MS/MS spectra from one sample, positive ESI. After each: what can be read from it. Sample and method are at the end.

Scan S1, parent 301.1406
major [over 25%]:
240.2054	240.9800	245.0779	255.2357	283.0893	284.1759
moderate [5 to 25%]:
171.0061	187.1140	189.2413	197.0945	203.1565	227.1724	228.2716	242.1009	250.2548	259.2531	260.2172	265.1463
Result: Ion formula probably C16H22NaO4+. Some main peaks are unassigned, so the spectrum may be mixed. Elutes at 11.5 min.

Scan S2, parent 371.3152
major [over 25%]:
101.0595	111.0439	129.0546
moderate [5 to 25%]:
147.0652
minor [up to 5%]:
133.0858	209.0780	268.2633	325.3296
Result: [M+H]+ of C22H42O4; best candidate, uncertain: Di(2-ethylhexyl) adipate, CCCCC(CC)COC(=O)CCCCC(=O)OCC(CC)CCCC. Class: Fatty Acyls. (p = 0.67). Elutes at 11.5 min.
Fragment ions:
- 101.0595 C5H9O2+
- 111.0439 C6H7O2+
- 129.0546 C6H9O3+
- 147.0652 C6H11O4+
Structure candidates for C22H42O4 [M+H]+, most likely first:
- Di(2-ethylhexyl) adipate, CCCCC(CC)COC(=O)CCCCC(=O)OCC(CC)CCCC (67%)
- Dioctyl adipate, CCCCCCCCOC(=O)CCCCC(=O)OCCCCCCCC (11%)
- something else (22%)

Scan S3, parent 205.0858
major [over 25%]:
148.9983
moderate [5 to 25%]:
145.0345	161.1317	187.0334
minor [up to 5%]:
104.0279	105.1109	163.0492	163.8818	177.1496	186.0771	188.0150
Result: Ion formula probably C12H13O3+. A better scan would help confirm this. Some main peaks are unassigned, so the spectrum may be mixed. Elutes at 11.6 min.

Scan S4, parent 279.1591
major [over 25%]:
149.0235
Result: [M+H]+ of C16H22O4; a weak lead is Dibutyl phthalate, CCCCOC(=O)c1ccccc1C(=O)OCCCC or something close to it. Class: Benzene and substituted derivatives. (p = 0.52). Elutes at 11.6 min.
Fragment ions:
- 149.0235 C8H5O3+
Structure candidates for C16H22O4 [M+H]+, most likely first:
- Dibutyl phthalate, CCCCOC(=O)c1ccccc1C(=O)OCCCC (52%)
- Diisobutyl phthalate, CC(C)COC(=O)c1ccccc1C(=O)OCC(C)C (7%)
- MEHP, CCCCC(CC)COC(=O)c1ccccc1C(=O)O (5%)
- something else (36%)

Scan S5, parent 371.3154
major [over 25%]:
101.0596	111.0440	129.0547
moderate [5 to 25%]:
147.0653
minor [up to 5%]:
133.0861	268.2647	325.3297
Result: [M+H]+ of C22H42O4; best candidate, uncertain: Di(2-ethylhexyl) adipate, CCCCC(CC)COC(=O)CCCCC(=O)OCC(CC)CCCC. Class: Fatty Acyls. (p = 0.67). Elutes at 11.7 min.
Fragment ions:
- 101.0596 C5H9O2+
- 111.0440 C6H7O2+
- 129.0547 C6H9O3+
- 147.0653 C6H11O4+
Structure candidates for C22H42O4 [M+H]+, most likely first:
- Di(2-ethylhexyl) adipate, CCCCC(CC)COC(=O)CCCCC(=O)OCC(CC)CCCC (67%)
- Dioctyl adipate, CCCCCCCCOC(=O)CCCCC(=O)OCCCCCCCC (11%)
- something else (22%)

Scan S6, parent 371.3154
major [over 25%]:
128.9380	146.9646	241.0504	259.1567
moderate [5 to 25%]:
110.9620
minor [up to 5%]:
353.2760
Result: Ion formula C22H43O4+; adduct and structure open. A better scan would help confirm this. Some main peaks are unassigned, so the spectrum may be mixed. Elutes at 11.7 min.

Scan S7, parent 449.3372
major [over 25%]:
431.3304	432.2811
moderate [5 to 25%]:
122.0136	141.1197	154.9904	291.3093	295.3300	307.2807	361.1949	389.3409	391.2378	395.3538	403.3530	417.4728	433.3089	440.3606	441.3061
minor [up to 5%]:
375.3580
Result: Ion formula probably C26H45N2O4+. Elutes at 11.7 min.

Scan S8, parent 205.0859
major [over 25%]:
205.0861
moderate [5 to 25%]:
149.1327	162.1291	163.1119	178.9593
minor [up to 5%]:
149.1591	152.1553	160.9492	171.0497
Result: Ion formula C12H13O3+; adduct and structure open. A better scan would help confirm this. Elutes at 11.7 min.

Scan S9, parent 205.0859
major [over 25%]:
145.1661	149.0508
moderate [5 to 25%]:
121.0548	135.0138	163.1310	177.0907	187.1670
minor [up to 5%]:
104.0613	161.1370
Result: Ion formula C12H13O3+; adduct and structure open. A better scan would help confirm this. Some main peaks are unassigned, so the spectrum may be mixed. Elutes at 11.7 min.

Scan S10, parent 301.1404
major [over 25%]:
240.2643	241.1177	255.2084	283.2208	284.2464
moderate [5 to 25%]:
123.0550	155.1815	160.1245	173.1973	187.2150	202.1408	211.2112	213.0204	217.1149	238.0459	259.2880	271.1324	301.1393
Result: Ion formula C16H22NaO4+; adduct and structure open. A better scan would help confirm this. Some main peaks are unassigned, so the spectrum may be mixed. Elutes at 11.8 min.

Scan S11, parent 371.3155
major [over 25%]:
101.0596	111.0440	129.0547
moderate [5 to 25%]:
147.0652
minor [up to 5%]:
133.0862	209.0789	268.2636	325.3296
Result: [M+H]+ of C22H42O4; best candidate, uncertain: Di(2-ethylhexyl) adipate, CCCCC(CC)COC(=O)CCCCC(=O)OCC(CC)CCCC. Class: Fatty Acyls. (p = 0.67). Elutes at 11.9 min.
Fragment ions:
- 101.0596 C5H9O2+
- 111.0440 C6H7O2+
- 129.0547 C6H9O3+
- 147.0652 C6H11O4+
Structure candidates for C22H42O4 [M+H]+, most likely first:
- Di(2-ethylhexyl) adipate, CCCCC(CC)COC(=O)CCCCC(=O)OCC(CC)CCCC (67%)
- Dioctyl adipate, CCCCCCCCOC(=O)CCCCC(=O)OCCCCCCCC (11%)
- something else (22%)

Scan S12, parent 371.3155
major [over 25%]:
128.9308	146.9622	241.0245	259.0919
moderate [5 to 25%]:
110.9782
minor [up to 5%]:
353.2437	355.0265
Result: Ion formula probably C22H43O4+. Some main peaks are unassigned, so the spectrum may be mixed. Elutes at 11.9 min.

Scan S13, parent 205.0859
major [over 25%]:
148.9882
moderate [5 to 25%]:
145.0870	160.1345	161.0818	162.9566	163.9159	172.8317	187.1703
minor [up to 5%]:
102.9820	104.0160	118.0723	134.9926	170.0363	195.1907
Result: Ion formula probably C12H13O3+. A better scan would help confirm this. Some main peaks are unassigned, so the spectrum may be mixed. Elutes at 11.9 min.

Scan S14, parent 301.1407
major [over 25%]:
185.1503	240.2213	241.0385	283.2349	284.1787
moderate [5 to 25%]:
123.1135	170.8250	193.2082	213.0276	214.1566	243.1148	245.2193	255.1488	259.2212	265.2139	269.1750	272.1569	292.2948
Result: Ion formula probably C16H22NaO4+. A better scan would help confirm this. Some main peaks are unassigned, so the spectrum may be mixed. Elutes at 12.0 min.

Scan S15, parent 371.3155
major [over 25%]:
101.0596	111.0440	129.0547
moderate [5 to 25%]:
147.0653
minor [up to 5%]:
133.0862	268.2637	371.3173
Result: [M+H]+ of C22H42O4; best candidate, uncertain: Di(2-ethylhexyl) adipate, CCCCC(CC)COC(=O)CCCCC(=O)OCC(CC)CCCC. Class: Fatty Acyls. (p = 0.67). Elutes at 12.1 min.
Fragment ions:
- 101.0596 C5H9O2+
- 111.0440 C6H7O2+
- 129.0547 C6H9O3+
- 147.0653 C6H11O4+
- 371.3173 C22H43O4+ precursor
Structure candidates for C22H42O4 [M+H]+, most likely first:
- Di(2-ethylhexyl) adipate, CCCCC(CC)COC(=O)CCCCC(=O)OCC(CC)CCCC (67%)
- Dioctyl adipate, CCCCCCCCOC(=O)CCCCC(=O)OCCCCCCCC (11%)
- something else (22%)

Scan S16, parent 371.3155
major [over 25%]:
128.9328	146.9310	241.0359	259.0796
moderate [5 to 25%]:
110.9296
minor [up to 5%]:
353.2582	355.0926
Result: Ion formula C22H43O4+; adduct and structure open. A better scan would help confirm this. Some main peaks are unassigned, so the spectrum may be mixed. Elutes at 12.1 min.

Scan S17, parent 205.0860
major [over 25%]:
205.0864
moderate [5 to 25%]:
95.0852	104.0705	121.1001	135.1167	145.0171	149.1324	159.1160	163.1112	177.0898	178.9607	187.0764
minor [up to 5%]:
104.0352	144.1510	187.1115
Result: Ion formula probably C12H13O3+. A better scan would help confirm this. Elutes at 12.1 min.

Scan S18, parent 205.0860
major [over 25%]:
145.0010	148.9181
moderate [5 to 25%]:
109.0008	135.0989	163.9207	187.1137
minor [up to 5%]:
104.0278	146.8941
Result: Ion formula probably C12H13O3+. A better scan would help confirm this. Some main peaks are unassigned, so the spectrum may be mixed. Elutes at 12.1 min.

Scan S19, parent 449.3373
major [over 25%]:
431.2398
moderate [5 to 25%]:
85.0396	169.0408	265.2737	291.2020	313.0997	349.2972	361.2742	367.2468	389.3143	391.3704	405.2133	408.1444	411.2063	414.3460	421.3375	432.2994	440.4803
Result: Ion formula probably C26H45N2O4+. A better scan would help confirm this. Some main peaks are unassigned, so the spectrum may be mixed. Elutes at 12.1 min.

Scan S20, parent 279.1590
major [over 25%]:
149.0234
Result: Ion C16H23O4+, likely [M+H]+ of C16H22O4; structure open. Class: Benzene and substituted derivatives. A better scan would help confirm this. (p = 0.73). Elutes at 12.2 min.
Fragment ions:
- 149.0234 C8H5O3+
Structure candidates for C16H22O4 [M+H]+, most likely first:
- Dibutyl phthalate, CCCCOC(=O)c1ccccc1C(=O)OCCCC (25%)
- Diisobutyl phthalate, CC(C)COC(=O)c1ccccc1C(=O)OCC(C)C (6%)
- Octyl hydrogen phthalate, CCCCCCCCOC(=O)c1ccccc1C(=O)O (5%)
- something else (64%)

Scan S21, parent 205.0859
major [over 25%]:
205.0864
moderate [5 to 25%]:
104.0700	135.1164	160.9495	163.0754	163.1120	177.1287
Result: Ion formula probably C12H13O3+. A better scan would help confirm this. Elutes at 12.3 min.

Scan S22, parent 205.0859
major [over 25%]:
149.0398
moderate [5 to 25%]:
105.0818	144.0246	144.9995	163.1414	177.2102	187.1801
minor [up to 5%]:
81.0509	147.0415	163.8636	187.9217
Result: Ion formula probably C12H13O3+. A better scan would help confirm this. Elutes at 12.3 min.

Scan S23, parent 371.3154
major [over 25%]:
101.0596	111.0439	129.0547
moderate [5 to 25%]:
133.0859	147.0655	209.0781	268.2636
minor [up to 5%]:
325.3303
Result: [M+H]+ of C22H42O4; best candidate, uncertain: Di(2-ethylhexyl) adipate, CCCCC(CC)COC(=O)CCCCC(=O)OCC(CC)CCCC. Class: Fatty Acyls. (p = 0.67). Elutes at 12.3 min.
Fragment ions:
- 101.0596 C5H9O2+
- 111.0439 C6H7O2+
- 129.0547 C6H9O3+
- 147.0655 C6H11O4+
Structure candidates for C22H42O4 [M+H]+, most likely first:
- Di(2-ethylhexyl) adipate, CCCCC(CC)COC(=O)CCCCC(=O)OCC(CC)CCCC (67%)
- Dioctyl adipate, CCCCCCCCOC(=O)CCCCC(=O)OCCCCCCCC (11%)
- something else (22%)

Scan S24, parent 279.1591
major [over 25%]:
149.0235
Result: Ion C16H23O4+, likely [M+H]+ of C16H22O4; structure open. Class: Benzene and substituted derivatives. A better scan would help confirm this. (p = 0.89). Elutes at 12.4 min.
Fragment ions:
- 149.0235 C8H5O3+
Structure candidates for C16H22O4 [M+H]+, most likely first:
- Dibutyl phthalate, CCCCOC(=O)c1ccccc1C(=O)OCCCC (30%)
- Octyl hydrogen phthalate, CCCCCCCCOC(=O)c1ccccc1C(=O)O (5%)
- Diisobutyl phthalate, CC(C)COC(=O)c1ccccc1C(=O)OCC(C)C (4%)
- something else (61%)

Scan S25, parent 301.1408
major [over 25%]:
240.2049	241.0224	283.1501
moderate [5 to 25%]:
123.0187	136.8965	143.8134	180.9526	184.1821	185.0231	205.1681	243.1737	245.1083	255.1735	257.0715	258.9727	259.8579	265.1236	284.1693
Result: Ion formula probably C16H22NaO4+. A better scan would help confirm this. Some main peaks are unassigned, so the spectrum may be mixed. Elutes at 12.4 min.

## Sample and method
Mass spectrometer: LTQ Velos ETD
Study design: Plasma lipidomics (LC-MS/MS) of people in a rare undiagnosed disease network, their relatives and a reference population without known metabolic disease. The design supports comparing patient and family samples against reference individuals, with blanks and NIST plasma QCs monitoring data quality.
Run type: blank
Method: LC-MS/MS lipidomics positive mode
Project: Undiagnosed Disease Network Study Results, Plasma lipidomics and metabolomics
